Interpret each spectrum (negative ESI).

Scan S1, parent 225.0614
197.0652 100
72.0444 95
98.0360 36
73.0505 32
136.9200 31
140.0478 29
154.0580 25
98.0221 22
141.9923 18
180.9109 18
Ion formula probably C8H9N4O4-. A better scan would help confirm this. It comes off at 83 s. CE 15.

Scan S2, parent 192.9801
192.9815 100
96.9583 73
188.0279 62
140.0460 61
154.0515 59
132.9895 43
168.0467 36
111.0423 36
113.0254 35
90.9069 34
Ion formula C5H5O6S-; adduct and structure open. A better scan would help confirm this. Much of the strong signal is not assigned to this ion. It comes off at 85 s. CE 15.

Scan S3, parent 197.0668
154.0488 100
197.0687 64 C7H9N4O3- precursor
111.0436 56
155.0484 32
154.0846 24
91.9190 18
96.9595 17
99.0430 12
155.0578 12 C5H7N4O2-
99.0572 10 C4H7N2O-
Ion formula probably C7H9N4O3-. A better scan would help confirm this. Confidence 0.72. It comes off at 85 s. CE 15.
Possible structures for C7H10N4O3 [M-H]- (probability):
  0.12 1,3-dimethyl-4,5,7,9-tetrahydropurine-2,6,8-trione, CN1C(=O)C2NC(=O)NC2N(C)C1=O
  0.04 6-Amino-5-formamido-1,3-dimethyluracil, Cn1c(N)c(NC=O)c(=O)n(C)c1=O
  0.84 other

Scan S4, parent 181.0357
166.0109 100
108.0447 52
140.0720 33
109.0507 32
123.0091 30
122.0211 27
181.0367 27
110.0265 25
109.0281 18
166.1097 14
Ion formula C6H5N4O3-; adduct and structure open. A better scan would help confirm this. Much of the strong signal is not assigned to this ion. It comes off at 87 s. CE 15.

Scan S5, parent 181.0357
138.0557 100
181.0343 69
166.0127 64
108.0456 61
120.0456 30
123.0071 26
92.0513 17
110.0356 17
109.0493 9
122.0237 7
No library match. No confident formula. It comes off at 93 s. CE 15.

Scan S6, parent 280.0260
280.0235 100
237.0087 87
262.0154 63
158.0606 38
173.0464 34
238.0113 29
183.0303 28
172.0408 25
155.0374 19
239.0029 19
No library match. No confident formula. Losses from the precursor: H2O to 262.0154. It comes off at 95 s. CE 15.

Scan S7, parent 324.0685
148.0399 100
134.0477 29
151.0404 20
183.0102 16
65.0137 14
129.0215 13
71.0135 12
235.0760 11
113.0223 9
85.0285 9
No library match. No confident formula. It comes off at 98 s. CE 15.

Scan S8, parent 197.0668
154.0494 100
197.0672 60 C7H9N4O3- precursor
155.0519 24
111.0439 14
135.0576 11
124.0180 10
97.0417 10 C4H5N2O-
155.0433 9
139.0405 9
151.0653 7
Ion C7H9N4O3-, likely [M-H]- of C7H10N4O3; structure open. A better scan would help confirm this. Confidence 0.92. It comes off at 103 s. CE 15.
Possible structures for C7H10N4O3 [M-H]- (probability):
  0.05 CN(C=O)c1c(N)[nH]c(=O)n(C)c1=O
  0.05 CNc1[nH]c(=O)[nH]c(=O)c1N(C)C=O
  0.04 6-Amino-5-(N-methylformylamino)-1-methyluracil, CN(C=O)c1c(N)n(C)c(=O)[nH]c1=O
  0.03 6-Amino-5-formamido-1,3-dimethyluracil, Cn1c(N)c(NC=O)c(=O)n(C)c1=O
  0.83 other

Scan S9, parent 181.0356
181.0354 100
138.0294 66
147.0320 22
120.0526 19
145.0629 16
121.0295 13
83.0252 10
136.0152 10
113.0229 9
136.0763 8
Ion formula C6H5N4O3-; adduct and structure open. A better scan would help confirm this. It comes off at 110 s. CE 15.

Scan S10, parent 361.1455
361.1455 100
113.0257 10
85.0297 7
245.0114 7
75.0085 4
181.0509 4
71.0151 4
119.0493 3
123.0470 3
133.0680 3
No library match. No confident formula. It comes off at 143 s. CE 15.

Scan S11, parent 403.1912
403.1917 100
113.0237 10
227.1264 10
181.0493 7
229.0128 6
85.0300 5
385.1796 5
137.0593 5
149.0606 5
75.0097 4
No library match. No confident formula. Losses from the precursor: H2O to 385.1796. It comes off at 144 s. CE 15.

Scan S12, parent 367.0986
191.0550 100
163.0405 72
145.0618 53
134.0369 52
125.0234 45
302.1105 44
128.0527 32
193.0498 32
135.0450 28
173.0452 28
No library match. Ranked ion formulas (unconfirmed): C12H19N2O11- (86% of fragment height). It comes off at 157 s. CE 15.

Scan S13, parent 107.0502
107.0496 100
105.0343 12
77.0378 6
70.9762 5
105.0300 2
Ion formula C7H7O-; adduct and structure open. May be an in-source fragment. It comes off at 185 s. CE 15.

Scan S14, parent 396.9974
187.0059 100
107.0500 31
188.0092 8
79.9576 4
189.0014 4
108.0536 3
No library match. Ranked ion formulas (unconfirmed): C14H9N2O10S- (100% of fragment height). It comes off at 186 s. CE 15.

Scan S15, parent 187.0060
107.0504 100 C7H7O-
187.0078 15 C7H7O4S- precursor
108.0535 5
106.0413 3
Ion formula C7H7O4S-; adduct and structure open. A better scan would help confirm this. Confidence 0.93. It comes off at 192 s. CE 15.

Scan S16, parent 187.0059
107.0502 100 C7H7O-
108.0532 19
187.0060 18 C7H7O4S- precursor
79.9573 4
109.0289 4
146.9701 4
105.0329 3
162.0125 3
81.9530 3
109.0573 2
Ion C7H7O4S-, likely [M-H]- of C7H8O4S; structure open. A better scan would help confirm this. Confidence 0.83. It comes off at 201 s. CE 15.
Possible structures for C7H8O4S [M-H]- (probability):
  0.21 p-Cresol sulfate, Cc1ccc(OS(=O)(=O)O)cc1
  0.04 o-cresol sulfate, Cc1ccccc1OS(=O)(=O)O
  0.75 other

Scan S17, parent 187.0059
107.0491 100 C7H7O- (*Oc1ccc(C)cc1)
187.0044 11
187.0081 7 C7H7O4S- precursor
175.0703 6
145.0305 5
173.0598 5
162.0346 3
99.9771 3
94.0074 3
108.0536 3
[M-H]- of C7H8O4S, probably p-Cresol sulfate, Cc1ccc(OS(=O)(=O)O)cc1. Likely class: Organic sulfuric acids and derivatives. A better scan would help confirm this. Confidence 0.78. It comes off at 210 s. CE 15.
Possible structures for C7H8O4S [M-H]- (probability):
  0.78 p-Cresol sulfate, Cc1ccc(OS(=O)(=O)O)cc1
  0.22 other

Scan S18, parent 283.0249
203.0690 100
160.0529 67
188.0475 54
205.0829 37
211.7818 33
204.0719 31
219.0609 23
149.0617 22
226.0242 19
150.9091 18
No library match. No confident formula. Losses from the precursor: SO3 to 203.0690. It comes off at 215 s. CE 15.

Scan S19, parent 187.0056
107.0505 100 C7H7O- (*Oc1ccc(C)cc1)
187.0060 12 C7H7O4S- precursor
109.0307 10 C6H5O2-
141.0704 6
125.0973 4
79.9564 4
109.0263 4
172.0523 4
81.9529 3
108.0534 3
[M-H]- of C7H8O4S, probably p-Cresol sulfate, Cc1ccc(OS(=O)(=O)O)cc1. Likely class: Organic sulfuric acids and derivatives. Confidence 0.70. It comes off at 219 s. CE 15.
Possible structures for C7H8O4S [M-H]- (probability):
  0.70 p-Cresol sulfate, Cc1ccc(OS(=O)(=O)O)cc1
  0.05 o-cresol sulfate, Cc1ccccc1OS(=O)(=O)O
  0.25 other

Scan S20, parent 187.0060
107.0494 100 C7H7O-
187.0043 9
125.0958 8
95.0875 4
109.0512 4
154.9480 4
68.9978 3
109.0329 2
Ion C7H7O4S-, likely [M-H]- of C7H8O4S; structure open. Confidence 0.79. It comes off at 230 s. CE 15.
Possible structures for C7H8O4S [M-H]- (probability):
  0.21 p-Cresol sulfate, Cc1ccc(OS(=O)(=O)O)cc1
  0.79 other

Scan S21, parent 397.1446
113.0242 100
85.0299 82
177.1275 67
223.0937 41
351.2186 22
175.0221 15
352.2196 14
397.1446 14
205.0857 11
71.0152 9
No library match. Ranked ion formulas (unconfirmed): C14H25N2O11- (77% of fragment height). It comes off at 238 s. CE 15.

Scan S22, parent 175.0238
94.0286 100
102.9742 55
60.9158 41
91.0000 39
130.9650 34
Ion formula probably C6H7O6-. A better scan would help confirm this. Much of the strong signal is not assigned to this ion. It comes off at 239 s. CE 15.

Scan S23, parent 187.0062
107.0498 100 C7H7O- (*Oc1ccc(C)cc1)
108.0534 33
187.0049 25
107.0533 24
167.9221 19
125.1011 11
162.8868 11
131.0900 10
122.9019 9
125.0844 9
[M-H]- of C7H8O4S, probably p-Cresol sulfate, Cc1ccc(OS(=O)(=O)O)cc1. A better scan would help confirm this. Confidence 0.78. It comes off at 239 s. CE 15.
Possible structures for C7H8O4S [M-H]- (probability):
  0.78 p-Cresol sulfate, Cc1ccc(OS(=O)(=O)O)cc1
  0.22 other

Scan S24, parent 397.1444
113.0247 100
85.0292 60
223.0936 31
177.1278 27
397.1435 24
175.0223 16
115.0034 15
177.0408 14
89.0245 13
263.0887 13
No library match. Ranked ion formulas (unconfirmed): C14H25N2O11- (81% of fragment height). It comes off at 245 s. CE 15.

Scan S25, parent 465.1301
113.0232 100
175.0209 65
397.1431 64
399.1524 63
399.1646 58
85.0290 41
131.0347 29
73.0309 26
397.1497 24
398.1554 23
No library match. No confident formula. It comes off at 246 s. CE 15.

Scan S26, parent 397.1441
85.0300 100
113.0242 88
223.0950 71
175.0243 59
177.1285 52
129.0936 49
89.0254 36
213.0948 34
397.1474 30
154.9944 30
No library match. Ranked ion formulas (unconfirmed): C18H25N2O6S- (88% of fragment height). It comes off at 255 s. CE 15.

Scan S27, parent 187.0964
125.0972 100 C8H13O-
97.0651 27 C6H9O-
143.1079 20 C8H15O2-
109.0339 10
95.0493 10 C6H7O-
81.0352 9 C5H5O-
95.0528 9
102.9476 8
187.0944 8
108.0514 7
[M-H]- of C9H16O4, probably Azelaic acid, O=C(O)CCCCCCCC(=O)O. Likely class: Fatty Acyls. Confidence 0.83. It comes off at 258 s. CE 15.
Possible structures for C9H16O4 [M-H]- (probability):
  0.83 Azelaic acid, O=C(O)CCCCCCCC(=O)O
  0.17 other

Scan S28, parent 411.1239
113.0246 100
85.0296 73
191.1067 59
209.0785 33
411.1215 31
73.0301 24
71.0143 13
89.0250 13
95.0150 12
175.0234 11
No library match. Ranked ion formulas (unconfirmed): C18H23N2O7S- (88% of fragment height). It comes off at 266 s. CE 15.

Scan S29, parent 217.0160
137.0603 100 C8H9O2-
122.0372 10
138.0637 5
136.0523 3
137.1550 3
217.0152 2
170.8333 2
184.0384 2
Ion C8H9O5S-, likely [M-H]- of C8H10O5S; structure open. Likely class: Organic sulfuric acids and derivatives. A better scan would help confirm this. Confidence 0.81. It comes off at 271 s. CE 15.
Possible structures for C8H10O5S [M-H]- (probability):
  0.31 2-methoxy-4-methylphenol sulfate, COc1cc(C)ccc1OS(=O)(=O)O
  0.69 other

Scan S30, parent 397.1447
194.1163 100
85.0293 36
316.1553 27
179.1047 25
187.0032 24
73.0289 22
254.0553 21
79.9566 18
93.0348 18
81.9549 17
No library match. Ranked ion formulas (unconfirmed): C18H25N2O6S- (83% of fragment height). It comes off at 272 s. CE 15.

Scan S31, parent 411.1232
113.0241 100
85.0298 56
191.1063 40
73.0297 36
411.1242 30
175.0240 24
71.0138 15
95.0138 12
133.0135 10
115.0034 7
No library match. Ranked ion formulas (unconfirmed): C18H23N2O7S- (97% of fragment height). It comes off at 274 s. CE 15.

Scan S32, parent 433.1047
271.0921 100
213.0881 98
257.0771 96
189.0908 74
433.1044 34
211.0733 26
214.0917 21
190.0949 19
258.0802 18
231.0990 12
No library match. Ranked ion formulas (unconfirmed): C23H17N2O7- (93% of fragment height). It comes off at 275 s. CE 15.

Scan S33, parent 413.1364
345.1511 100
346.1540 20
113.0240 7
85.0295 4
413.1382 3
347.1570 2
Ion formula probably C19H23O10-. The selected precursor is its M+2 isotope peak. It comes off at 288 s. CE 15.

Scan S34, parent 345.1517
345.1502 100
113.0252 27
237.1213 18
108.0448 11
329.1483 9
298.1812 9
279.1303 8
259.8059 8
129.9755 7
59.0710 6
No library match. No confident formula. It comes off at 294 s. CE 15.

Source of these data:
MS platform: Waters SYNAPT G2-S
